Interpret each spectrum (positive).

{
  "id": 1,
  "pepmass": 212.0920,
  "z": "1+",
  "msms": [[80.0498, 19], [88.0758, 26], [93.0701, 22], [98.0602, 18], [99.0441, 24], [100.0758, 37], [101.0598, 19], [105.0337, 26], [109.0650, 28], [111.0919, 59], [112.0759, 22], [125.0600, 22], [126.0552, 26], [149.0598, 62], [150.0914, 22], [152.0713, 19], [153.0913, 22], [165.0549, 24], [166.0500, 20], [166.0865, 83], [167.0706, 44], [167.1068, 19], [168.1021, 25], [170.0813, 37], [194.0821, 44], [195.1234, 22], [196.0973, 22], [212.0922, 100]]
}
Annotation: C10H14NO4+; most likely C10H13NO4 as [M+H]+. No structure assigned. Eluted at 1.2 min.
Possible structures for C10H13NO4 [M+H]+ (probability): methyldopa, CC(N)(Cc1ccc(O)c(O)c1)C(=O)O 0.15; CC12C(O)=NC(=O)C1(CO)C1CCC2O1 0.04; CN(C=O)CC(O)c1ccc(O)c(O)c1 0.03; none of these 0.78

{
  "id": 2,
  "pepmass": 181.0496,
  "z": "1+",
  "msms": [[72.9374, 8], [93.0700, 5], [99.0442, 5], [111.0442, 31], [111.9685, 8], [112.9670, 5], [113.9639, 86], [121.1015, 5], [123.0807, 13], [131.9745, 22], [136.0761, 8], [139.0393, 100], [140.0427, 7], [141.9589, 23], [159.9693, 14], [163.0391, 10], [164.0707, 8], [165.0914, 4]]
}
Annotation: C9H9O4+; most likely C9H8O4 as [M+H]+. No structure assigned. Some main peaks are unassigned, so the spectrum may be mixed. Eluted at 2.2 min.

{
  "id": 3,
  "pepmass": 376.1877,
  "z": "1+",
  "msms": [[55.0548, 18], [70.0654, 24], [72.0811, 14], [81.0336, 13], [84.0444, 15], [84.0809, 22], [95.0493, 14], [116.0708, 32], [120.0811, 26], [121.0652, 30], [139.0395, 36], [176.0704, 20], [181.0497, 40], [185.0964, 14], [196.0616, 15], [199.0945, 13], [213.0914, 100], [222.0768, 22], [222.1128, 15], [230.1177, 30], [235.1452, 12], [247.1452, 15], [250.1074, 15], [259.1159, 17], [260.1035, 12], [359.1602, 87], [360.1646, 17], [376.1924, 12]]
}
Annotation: Tentative composition C19H26N3O5+. Eluted at 1.9 min.
Possible structures for C19H25N3O5 [M+H]+ (probability): NCc1cc(COc2ccc(CCNC(=O)CCC(N)C(=O)O)cc2)co1 0.38; none of these 0.62

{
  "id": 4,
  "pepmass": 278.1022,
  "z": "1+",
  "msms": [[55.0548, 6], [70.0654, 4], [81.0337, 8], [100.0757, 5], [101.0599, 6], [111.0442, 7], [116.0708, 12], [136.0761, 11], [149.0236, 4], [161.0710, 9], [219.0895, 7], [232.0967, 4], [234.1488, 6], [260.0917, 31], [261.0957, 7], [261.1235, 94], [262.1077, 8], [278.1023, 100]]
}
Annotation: Neutral losses: H2O to 260.0917. Small ions: 136.0761 C8H10NO+, 116.0708 C5H10NO2+, 81.0337 C5H5O+. Eluted at 0.7 min.

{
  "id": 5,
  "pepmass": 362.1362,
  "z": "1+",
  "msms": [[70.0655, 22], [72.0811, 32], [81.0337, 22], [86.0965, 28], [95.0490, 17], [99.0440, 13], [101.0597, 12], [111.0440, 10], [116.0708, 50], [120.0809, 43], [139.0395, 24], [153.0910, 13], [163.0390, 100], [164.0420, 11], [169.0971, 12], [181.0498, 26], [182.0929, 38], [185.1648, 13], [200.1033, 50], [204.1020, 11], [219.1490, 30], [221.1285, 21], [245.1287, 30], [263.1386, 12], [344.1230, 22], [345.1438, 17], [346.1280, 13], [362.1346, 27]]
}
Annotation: Small ions: 120.0809 C8H10N+, 116.0708 C5H10NO2+, 72.0811 C4H10N+. Eluted at 2.4 min.

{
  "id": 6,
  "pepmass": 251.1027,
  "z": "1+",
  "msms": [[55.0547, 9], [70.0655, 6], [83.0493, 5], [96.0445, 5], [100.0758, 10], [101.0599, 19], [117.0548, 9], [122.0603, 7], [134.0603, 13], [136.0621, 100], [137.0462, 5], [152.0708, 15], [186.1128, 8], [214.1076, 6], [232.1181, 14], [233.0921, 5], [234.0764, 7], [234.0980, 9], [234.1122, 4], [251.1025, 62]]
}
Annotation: C12H15N2O4+; most likely C12H14N2O4 as [M+H]+. No structure assigned. Eluted at 0.4 min.

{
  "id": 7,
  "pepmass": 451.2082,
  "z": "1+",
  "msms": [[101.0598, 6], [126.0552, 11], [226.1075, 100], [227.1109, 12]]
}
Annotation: The ion at 226.1075 would be the monomer if this is a proton-bound dimer. Small ions: 126.0552 C6H8NO2+, 101.0598 C5H9O2+. Eluted at 0.9 min.

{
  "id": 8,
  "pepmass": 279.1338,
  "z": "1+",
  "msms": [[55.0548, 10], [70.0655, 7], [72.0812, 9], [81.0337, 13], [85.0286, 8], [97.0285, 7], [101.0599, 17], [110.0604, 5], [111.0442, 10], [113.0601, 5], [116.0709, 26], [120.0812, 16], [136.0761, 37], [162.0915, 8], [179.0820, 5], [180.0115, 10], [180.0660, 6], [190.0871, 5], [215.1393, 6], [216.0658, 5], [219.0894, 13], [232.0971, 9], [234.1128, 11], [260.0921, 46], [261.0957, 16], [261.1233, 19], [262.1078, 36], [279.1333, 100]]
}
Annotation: Tentative composition C14H19N2O4+. This scan alone may not settle the call. Eluted at 0.7 min.

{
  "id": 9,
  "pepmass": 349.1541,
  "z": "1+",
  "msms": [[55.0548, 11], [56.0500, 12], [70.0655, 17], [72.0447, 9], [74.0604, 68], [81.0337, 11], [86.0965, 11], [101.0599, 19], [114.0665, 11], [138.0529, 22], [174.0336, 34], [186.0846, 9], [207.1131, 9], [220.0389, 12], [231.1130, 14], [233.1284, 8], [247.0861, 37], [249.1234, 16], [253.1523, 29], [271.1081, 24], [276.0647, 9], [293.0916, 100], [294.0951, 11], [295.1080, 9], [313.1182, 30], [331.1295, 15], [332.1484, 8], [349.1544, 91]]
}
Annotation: [M+H]+ of C13H24N4O5S, probably CC(C)(C)NCC(O)COc1nsnc1N(CCO)CC(=O)O. Eluted at 2.2 min.
Possible structures for C13H24N4O5S [M+H]+ (probability): CC(C)(C)NCC(O)COc1nsnc1N(CCO)CC(=O)O 0.72; none of these 0.28

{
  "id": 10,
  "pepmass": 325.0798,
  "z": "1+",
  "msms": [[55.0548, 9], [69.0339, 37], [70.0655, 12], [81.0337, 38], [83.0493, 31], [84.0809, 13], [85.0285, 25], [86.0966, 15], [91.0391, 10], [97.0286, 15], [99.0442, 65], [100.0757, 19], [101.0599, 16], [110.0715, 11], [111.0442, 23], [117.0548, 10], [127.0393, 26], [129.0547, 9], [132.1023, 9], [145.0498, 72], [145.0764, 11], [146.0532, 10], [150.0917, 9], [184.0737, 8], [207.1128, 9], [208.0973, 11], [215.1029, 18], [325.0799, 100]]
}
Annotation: Tentative composition C12H18KN2O6+. Another ion of the same compound would help confirm this. Eluted at 0.4 min.

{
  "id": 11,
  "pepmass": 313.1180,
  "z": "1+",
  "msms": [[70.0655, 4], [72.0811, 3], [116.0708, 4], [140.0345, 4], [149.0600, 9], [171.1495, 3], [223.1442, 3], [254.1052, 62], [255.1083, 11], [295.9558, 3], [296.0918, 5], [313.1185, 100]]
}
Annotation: Candidate ion formulas, none certain: C17H17N2O4+ (score 0.90, explains 70%). Top candidate: [M+H]+ of C17H16N2O4. Small ions: 140.0345 C6H6NO3+, 116.0708 C5H10NO2+, 70.0655 C4H8N+. Eluted at 1.3 min.

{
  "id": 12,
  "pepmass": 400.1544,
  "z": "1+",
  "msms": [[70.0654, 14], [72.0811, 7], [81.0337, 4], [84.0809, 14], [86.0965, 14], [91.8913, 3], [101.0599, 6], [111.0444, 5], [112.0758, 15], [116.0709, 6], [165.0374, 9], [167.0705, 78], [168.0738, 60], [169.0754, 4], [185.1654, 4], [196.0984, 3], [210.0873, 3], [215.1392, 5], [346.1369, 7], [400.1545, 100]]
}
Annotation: Small ions: 167.0705 C9H11O3+, 112.0758 C6H10NO+, 84.0809 C5H10N+. Eluted at 2.2 min.

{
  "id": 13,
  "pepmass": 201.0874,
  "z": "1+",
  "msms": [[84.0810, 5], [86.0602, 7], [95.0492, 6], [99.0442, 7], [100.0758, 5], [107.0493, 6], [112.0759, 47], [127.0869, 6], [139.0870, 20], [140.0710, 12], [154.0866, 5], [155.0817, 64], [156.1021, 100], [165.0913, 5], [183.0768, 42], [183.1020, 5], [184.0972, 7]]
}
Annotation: C8H13N2O4+; most likely C8H12N2O4 as [M+H]+. No structure assigned. Eluted at 0.8 min.

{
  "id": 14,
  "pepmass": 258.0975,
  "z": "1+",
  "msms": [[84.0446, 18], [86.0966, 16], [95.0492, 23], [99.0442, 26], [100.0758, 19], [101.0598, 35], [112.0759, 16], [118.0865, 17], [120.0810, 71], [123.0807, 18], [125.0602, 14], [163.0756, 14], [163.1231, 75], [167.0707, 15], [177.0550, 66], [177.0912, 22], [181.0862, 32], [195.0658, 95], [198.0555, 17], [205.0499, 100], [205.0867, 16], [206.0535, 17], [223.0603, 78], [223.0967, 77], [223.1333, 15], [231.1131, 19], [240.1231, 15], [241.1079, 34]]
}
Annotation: Tentative composition C11H16NO6+. Eluted at 2.2 min.

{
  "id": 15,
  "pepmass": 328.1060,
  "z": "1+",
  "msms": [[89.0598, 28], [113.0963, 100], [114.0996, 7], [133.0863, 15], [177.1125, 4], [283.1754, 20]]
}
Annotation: Candidate ion formulas, none certain: C14H19ClN3O4+ (score 0.14, explains 70%). Small ions: 133.0863 C6H13O3+, 113.0963 C7H13O+, 89.0598 C4H9O2+. Eluted at 1.9 min.

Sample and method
Sample origin: Homo sapiens
Mass spectrometer: Q Exactive
Study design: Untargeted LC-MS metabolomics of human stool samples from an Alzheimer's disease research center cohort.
Material: stool
Title: U19 Stanford ADRC Samples
Repository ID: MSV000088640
